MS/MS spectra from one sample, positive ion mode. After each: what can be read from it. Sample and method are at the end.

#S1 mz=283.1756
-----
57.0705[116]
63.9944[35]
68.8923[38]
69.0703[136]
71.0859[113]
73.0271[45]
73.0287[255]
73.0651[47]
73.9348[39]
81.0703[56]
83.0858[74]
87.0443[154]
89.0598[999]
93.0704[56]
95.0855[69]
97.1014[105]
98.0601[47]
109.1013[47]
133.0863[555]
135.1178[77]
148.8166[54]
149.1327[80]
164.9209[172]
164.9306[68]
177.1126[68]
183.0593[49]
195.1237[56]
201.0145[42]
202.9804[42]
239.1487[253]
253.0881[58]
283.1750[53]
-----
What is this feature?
Assigned ions: 239.1487 C10H23O6+, 133.0863 C6H13O3+, 89.0598 C4H9O2+, 87.0443 C4H7O2+, 73.0287 C3H5O2+, 69.0703 C5H9+. [M+H]+ of C12H26O7; probably Hexaethylene glycol, OCCOCCOCCOCCOCCOCCO or a near isomer. Class: Organooxygen compounds. Estimated probability 0.81. RT 0.2 min.
Ranked candidates for C12H26O7 [M+H]+: Hexaethylene glycol, OCCOCCOCCOCCOCCOCCO 42%; not listed 58%

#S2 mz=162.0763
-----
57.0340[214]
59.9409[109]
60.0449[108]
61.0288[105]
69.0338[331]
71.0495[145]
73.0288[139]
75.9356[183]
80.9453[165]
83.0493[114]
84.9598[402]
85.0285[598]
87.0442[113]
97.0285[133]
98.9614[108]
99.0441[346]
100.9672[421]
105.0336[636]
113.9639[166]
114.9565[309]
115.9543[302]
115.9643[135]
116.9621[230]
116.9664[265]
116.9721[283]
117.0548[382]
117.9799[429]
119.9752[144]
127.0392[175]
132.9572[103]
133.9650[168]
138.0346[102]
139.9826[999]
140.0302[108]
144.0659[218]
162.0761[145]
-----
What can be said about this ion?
Assigned ions: 144.0659 C6H10NO3+, 117.0548 C5H9O3+, 99.0441 C5H7O2+, 85.0285 C4H5O2+, 69.0338 C4H5O+, 57.0340 C3H5O+. Best ion formula, uncertain: C6H12NO4+. Much of the strong signal is not assigned to this ion. RT 0.2 min.

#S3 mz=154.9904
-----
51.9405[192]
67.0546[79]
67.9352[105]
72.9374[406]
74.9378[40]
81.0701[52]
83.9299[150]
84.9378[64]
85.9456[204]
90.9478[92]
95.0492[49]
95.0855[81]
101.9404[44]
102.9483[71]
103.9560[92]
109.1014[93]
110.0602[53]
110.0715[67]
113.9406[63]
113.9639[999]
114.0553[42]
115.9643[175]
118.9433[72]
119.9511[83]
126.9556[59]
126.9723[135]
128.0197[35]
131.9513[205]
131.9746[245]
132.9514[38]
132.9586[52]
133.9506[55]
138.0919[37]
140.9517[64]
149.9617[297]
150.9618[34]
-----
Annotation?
Likely inorganic or metal-containing ion. Estimated probability 0.80. RT 0.2 min.

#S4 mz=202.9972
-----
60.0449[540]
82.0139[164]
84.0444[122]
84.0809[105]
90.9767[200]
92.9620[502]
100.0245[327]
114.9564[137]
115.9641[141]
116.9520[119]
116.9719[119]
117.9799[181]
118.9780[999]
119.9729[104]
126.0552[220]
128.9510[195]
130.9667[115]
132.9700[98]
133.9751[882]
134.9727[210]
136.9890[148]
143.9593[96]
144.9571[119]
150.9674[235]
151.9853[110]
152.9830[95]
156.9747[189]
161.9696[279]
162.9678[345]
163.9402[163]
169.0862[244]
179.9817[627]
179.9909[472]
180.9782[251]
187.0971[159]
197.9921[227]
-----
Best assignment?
Likely inorganic or metal-containing ion. Estimated probability 0.65. RT 0.2 min.

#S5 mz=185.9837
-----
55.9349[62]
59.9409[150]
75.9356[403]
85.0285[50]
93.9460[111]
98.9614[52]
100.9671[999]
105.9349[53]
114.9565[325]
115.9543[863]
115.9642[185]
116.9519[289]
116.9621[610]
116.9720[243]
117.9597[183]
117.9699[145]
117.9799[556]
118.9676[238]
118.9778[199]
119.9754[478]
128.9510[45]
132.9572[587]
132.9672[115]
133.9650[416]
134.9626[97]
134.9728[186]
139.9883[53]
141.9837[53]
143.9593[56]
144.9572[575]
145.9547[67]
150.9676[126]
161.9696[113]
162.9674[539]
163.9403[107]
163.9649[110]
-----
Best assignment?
Likely inorganic or metal-containing ion. Estimated probability 0.80. RT 0.2 min.

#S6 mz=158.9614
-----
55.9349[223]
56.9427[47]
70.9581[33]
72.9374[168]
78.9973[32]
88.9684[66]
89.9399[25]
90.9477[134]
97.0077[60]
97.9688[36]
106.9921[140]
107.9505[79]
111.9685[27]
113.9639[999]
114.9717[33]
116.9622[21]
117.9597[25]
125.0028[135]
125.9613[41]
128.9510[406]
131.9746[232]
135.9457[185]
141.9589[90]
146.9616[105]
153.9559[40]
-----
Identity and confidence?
Likely inorganic or metal-containing ion. Estimated probability 0.80. RT 0.2 min.

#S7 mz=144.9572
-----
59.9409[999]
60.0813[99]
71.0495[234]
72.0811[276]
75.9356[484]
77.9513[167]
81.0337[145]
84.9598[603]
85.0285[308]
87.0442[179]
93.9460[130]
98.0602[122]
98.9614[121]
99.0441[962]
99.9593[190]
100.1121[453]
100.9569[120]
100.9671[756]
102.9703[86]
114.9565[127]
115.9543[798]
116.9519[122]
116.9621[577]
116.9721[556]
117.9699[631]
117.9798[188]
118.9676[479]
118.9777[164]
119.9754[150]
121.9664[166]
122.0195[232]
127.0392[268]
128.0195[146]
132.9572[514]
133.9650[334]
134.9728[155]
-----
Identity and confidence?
Likely inorganic or metal-containing ion. Estimated probability 0.80. RT 0.2 min.

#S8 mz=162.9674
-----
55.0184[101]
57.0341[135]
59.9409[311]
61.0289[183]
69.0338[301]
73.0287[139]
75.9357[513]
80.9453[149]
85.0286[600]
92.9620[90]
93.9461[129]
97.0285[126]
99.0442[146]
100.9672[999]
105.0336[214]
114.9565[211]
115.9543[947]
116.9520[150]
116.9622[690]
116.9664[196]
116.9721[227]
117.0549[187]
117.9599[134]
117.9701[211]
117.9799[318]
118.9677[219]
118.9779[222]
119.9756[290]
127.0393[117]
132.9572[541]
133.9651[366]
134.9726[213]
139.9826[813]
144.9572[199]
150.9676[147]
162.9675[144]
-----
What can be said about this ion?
Likely inorganic or metal-containing ion. Estimated probability 0.80. RT 0.2 min.

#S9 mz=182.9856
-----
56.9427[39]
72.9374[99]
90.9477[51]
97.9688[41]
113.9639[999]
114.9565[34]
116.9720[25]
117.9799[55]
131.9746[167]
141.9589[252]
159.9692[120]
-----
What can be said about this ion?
Likely inorganic or metal-containing ion. Estimated probability 0.80. RT 0.2 min.

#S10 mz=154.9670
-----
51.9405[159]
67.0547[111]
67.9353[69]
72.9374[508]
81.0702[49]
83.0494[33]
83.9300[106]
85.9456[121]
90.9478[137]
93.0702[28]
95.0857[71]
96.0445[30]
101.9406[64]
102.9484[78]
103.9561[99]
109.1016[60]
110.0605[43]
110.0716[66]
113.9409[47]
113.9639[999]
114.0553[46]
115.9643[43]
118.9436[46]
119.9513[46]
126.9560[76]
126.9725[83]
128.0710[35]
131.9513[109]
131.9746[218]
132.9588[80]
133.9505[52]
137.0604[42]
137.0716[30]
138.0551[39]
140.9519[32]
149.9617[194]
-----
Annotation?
Likely inorganic or metal-containing ion. Estimated probability 0.80. RT 0.2 min.

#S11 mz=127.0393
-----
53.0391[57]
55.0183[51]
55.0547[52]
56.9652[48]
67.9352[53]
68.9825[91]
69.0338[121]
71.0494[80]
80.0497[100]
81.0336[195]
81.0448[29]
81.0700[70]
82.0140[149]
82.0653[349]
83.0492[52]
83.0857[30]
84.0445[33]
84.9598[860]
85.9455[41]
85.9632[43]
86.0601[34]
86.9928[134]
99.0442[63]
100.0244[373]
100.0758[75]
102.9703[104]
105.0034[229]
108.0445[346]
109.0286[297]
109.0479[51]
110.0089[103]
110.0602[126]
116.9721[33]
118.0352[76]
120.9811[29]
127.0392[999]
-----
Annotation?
The ion is C6H7O3+. This scan alone may not settle the call. Much of the strong signal is not assigned to this ion. RT 0.2 min.

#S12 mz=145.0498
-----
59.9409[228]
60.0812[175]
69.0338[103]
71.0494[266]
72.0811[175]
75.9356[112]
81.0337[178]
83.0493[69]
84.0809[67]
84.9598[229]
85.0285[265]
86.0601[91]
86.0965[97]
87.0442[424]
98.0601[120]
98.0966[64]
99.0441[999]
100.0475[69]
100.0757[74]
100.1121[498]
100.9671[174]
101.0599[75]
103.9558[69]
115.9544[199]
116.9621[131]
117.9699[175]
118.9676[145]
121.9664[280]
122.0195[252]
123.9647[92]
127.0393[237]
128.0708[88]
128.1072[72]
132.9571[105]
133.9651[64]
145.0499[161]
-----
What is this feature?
Main product ions: 99.0441 C5H7O2+, 87.0442 C4H7O2+, 85.0285 C4H5O2+, 71.0494 C4H7O+. The ion is C6H9O4+. Much of the strong signal is not assigned to this ion. RT 0.3 min.

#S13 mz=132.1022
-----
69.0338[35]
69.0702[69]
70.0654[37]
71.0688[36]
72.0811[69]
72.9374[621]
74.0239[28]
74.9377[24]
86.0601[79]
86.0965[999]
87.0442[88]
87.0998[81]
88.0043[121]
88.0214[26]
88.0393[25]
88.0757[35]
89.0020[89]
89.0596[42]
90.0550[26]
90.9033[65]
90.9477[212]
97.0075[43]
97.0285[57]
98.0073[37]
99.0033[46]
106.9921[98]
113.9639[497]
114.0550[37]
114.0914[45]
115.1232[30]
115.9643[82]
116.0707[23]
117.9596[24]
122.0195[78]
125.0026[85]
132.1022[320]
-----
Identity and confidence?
Fragments: 87.0442 C4H7O2+, 86.0965 C5H12N+, 86.0601 C4H8NO+, 69.0702 C5H9+. Likely formula C6H13NO2 ([M+H]+, ion C6H14NO2+). Much of the strong signal is not assigned to this ion. RT 0.3 min.

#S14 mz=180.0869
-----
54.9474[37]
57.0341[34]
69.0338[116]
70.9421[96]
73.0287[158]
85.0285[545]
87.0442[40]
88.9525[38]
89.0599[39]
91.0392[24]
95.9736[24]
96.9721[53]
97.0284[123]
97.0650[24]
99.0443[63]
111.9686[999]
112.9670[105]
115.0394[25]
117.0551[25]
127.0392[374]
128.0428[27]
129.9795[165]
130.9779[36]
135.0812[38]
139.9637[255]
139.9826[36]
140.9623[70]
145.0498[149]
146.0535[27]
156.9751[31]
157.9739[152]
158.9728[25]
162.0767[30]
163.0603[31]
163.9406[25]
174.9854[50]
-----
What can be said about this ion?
Fragment formulas: 145.0498 C6H9O4+, 127.0392 C6H7O3+, 85.0285 C4H5O2+, 73.0287 C3H5O2+. Best ion formula, uncertain: C6H14NO5+. Much of the strong signal is not assigned to this ion. RT 0.3 min.

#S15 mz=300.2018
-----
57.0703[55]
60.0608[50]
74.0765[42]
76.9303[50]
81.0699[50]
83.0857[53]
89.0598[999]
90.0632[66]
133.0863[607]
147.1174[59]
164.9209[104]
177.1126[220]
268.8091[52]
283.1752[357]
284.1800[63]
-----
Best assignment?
Fragments: 283.1752 C12H27O7+, 133.0863 C6H13O3+, 89.0598 C4H9O2+. [M+NH4]+ of C12H26O7; best candidate, uncertain: Hexaethylene glycol, OCCOCCOCCOCCOCCOCCO. Class: Organooxygen compounds. Estimated probability 0.67. RT 0.3 min.
Ranked candidates for C12H26O7 [M+NH4]+: Hexaethylene glycol, OCCOCCOCCOCCOCCOCCO 67%; not listed 33%

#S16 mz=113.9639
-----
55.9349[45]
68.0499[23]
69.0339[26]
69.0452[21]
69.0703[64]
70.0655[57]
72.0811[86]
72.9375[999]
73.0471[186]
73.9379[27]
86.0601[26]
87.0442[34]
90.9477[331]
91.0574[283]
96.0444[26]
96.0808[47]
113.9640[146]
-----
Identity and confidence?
Reads as iron adduct ion (FeC2H4NO+). Estimated probability 0.97. RT 0.3 min.

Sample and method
Mass spectrometer: Q Exactive
Study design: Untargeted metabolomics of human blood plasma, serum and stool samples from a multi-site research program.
Run type: blank
Title: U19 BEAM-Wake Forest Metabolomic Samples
Tags: Serum, Plasma, Fecal
Repository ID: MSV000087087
